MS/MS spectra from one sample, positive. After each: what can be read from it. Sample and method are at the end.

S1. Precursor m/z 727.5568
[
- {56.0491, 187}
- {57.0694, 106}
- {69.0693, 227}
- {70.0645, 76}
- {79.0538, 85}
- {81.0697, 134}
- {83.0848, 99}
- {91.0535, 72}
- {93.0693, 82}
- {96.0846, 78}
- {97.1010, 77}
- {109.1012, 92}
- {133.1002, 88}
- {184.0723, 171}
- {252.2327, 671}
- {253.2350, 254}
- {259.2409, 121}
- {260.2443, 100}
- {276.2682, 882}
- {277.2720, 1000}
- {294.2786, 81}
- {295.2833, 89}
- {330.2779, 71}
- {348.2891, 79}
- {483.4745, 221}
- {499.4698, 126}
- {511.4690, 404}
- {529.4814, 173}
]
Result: Ion formula C41H76NO9+; adduct and structure open. The selected precursor is its M+1 isotope peak. It comes off at 590 s.

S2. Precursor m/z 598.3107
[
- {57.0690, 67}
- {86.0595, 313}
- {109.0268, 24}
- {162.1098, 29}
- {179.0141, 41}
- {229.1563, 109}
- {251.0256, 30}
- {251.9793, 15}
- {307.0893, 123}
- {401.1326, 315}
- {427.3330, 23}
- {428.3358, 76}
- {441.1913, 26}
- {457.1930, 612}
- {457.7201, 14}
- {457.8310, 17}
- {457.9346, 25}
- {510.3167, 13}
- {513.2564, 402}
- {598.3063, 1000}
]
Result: Small ions: 86.0595 C4H8NO+, 57.0690 C4H9+. It comes off at 577 s.

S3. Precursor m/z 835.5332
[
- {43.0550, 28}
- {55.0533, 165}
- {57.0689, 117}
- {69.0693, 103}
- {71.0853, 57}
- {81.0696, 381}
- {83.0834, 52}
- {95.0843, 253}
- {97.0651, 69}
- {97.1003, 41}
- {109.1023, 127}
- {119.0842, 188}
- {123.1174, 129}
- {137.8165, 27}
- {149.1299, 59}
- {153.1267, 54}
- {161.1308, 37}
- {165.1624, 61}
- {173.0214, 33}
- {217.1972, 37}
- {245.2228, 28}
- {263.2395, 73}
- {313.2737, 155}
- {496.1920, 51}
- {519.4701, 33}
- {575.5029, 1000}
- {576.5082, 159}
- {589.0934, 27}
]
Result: A weak lead: PI 34:2, C43H79O13P, [M+H]+. Another ion of the same compound would help confirm this. It comes off at 806 s.

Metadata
Organisms in the study include: Aspergillus parvulus, Aspergillus christenseniae, Talaromyces islandicus, Penicillium cf. griseofulvum
MS platform: 6545 Q-TOF LC/MS
Data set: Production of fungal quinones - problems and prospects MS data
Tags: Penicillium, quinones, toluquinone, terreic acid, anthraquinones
